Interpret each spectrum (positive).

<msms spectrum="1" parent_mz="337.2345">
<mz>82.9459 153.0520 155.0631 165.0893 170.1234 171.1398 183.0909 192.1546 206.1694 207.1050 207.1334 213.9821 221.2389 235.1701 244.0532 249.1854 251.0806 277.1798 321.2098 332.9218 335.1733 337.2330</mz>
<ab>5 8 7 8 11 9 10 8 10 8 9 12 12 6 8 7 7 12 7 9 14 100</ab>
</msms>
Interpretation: Ion formula probably C18H34NaO4+. This scan alone may not settle the call. RT = 5.6 min

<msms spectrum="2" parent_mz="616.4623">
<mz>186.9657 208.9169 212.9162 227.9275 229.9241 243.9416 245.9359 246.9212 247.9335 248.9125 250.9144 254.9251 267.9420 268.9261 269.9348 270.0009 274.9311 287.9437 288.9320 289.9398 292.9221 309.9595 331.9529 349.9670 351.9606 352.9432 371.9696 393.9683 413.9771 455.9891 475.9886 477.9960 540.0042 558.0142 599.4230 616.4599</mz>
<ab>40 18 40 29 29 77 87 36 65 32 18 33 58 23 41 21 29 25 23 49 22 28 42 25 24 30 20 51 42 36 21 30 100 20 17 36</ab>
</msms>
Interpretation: Ion formula probably C30H66NO11+. This scan alone may not settle the call. Much of the strong signal is not assigned to this ion. RT = 5.1 min

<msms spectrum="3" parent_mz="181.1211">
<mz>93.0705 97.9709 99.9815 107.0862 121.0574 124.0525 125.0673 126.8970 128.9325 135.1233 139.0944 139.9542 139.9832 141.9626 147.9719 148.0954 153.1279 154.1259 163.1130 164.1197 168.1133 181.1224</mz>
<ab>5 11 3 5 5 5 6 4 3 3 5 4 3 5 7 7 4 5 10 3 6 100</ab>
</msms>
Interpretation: The ion is C11H17O2+. This scan alone may not settle the call. RT = 4.3 min

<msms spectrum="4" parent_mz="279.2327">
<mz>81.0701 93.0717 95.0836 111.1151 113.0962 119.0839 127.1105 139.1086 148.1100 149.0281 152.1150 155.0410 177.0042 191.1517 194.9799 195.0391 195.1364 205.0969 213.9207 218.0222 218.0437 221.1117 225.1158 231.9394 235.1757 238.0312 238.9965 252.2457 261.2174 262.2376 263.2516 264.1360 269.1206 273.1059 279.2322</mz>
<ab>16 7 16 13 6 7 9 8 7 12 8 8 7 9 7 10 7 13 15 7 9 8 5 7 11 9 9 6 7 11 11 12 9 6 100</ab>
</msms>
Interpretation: Ion formula probably C18H31O2+. May be an in-source fragment. RT = 4.9 min

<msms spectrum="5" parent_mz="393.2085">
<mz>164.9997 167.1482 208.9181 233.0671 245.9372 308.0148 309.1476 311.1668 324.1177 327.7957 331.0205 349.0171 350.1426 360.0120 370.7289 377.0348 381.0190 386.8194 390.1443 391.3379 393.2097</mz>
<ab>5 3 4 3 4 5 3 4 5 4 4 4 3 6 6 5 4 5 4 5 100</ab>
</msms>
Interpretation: Ion formula probably C16H34NaO9+. Another ion of the same compound would help confirm this. RT = 2.7 min

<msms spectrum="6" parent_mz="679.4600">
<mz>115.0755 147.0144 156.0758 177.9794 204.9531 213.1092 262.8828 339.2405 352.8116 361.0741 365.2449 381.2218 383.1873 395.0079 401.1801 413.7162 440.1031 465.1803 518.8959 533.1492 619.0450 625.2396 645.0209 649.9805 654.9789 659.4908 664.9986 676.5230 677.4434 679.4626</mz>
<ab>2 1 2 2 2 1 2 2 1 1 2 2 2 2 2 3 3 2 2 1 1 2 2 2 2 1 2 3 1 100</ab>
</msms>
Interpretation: Ion formula probably C33H68NaO12+. Another ion of the same compound would help confirm this. RT = 5.4 min

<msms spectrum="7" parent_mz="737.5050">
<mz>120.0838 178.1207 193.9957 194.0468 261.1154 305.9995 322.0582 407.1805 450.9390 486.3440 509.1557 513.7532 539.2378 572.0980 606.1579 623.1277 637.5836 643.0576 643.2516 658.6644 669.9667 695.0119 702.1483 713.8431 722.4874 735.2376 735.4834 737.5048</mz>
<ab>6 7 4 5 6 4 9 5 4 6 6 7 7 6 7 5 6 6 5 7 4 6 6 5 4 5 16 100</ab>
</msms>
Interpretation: Ion formula probably C36H74NaO13+. Another ion of the same compound would help confirm this. RT = 5.6 min

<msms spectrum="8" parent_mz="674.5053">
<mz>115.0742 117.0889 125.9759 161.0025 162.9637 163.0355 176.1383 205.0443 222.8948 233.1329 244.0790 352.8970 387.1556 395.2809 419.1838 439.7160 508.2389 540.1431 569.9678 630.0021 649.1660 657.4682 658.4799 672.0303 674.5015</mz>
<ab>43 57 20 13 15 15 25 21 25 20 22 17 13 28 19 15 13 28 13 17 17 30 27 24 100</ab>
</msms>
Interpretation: Ion formula probably C33H72NO12+. This scan alone may not settle the call. Much of the strong signal is not assigned to this ion. RT = 5.4 min

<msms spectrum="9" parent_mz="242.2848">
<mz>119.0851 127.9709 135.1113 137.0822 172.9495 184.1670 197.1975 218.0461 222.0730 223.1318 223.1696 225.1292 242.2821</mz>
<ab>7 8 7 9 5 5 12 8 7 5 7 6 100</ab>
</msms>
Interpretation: Ion formula probably C16H36N+. This scan alone may not settle the call. RT = 5.6 min

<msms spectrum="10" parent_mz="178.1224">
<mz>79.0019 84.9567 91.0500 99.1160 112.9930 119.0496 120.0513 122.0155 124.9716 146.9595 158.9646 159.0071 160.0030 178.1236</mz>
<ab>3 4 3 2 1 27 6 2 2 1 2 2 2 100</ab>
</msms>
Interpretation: Mass differences fit C3H9N to 119.0496. The ion is C11H16NO+. This scan alone may not settle the call. RT = 2.0 min

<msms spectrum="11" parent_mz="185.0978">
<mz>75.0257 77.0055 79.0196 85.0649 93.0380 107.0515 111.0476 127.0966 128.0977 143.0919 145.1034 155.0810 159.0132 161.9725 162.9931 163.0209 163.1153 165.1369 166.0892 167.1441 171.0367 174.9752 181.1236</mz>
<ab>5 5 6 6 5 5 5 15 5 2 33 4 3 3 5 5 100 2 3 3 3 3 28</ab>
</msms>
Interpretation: Ion formula probably C8H18NaOS+. Another ion of the same compound would help confirm this. Much of the strong signal is not assigned to this ion. RT = 4.1 min

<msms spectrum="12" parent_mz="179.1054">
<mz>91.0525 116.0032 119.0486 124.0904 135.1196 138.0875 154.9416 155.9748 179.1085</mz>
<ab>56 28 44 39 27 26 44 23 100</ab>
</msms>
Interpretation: Ion formula probably C11H15O2+. This scan alone may not settle the call. RT = 4.9 min

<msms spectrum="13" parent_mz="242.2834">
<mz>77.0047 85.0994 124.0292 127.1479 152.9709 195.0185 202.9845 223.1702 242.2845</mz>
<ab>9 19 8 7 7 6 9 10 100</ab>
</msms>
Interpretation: Ion formula probably C16H36N+. This scan alone may not settle the call. RT = 5.3 min

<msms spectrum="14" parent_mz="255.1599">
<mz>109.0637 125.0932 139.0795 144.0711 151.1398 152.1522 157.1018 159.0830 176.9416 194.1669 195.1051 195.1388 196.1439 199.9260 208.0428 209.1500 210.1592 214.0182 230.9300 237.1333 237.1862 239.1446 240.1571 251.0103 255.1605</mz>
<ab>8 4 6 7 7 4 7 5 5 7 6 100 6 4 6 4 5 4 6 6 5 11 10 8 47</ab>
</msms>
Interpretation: Mass differences fit C2H4O2 to 195.1388. The ion is C14H23O4+. This scan alone may not settle the call. RT = 4.6 min

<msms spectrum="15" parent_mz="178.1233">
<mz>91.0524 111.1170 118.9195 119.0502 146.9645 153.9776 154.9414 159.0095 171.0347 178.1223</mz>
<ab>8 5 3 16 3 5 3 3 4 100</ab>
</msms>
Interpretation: Mass differences fit C3H9N to 119.0502. Ion formula probably C11H16NO+. This scan alone may not settle the call. RT = 4.6 min

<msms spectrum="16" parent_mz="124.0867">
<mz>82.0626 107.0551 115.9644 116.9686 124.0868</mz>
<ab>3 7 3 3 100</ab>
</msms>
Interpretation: C6H10N3+; most likely C6H9N3 as [M+H]+. No structure assigned. RT = 5.5 min

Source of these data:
Mass spectrometer: maXis
Study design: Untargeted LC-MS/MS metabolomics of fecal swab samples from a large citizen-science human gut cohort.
Sample metadata: run type: blank
Dataset: AmericanGut3K dataset
Keywords: Fecal
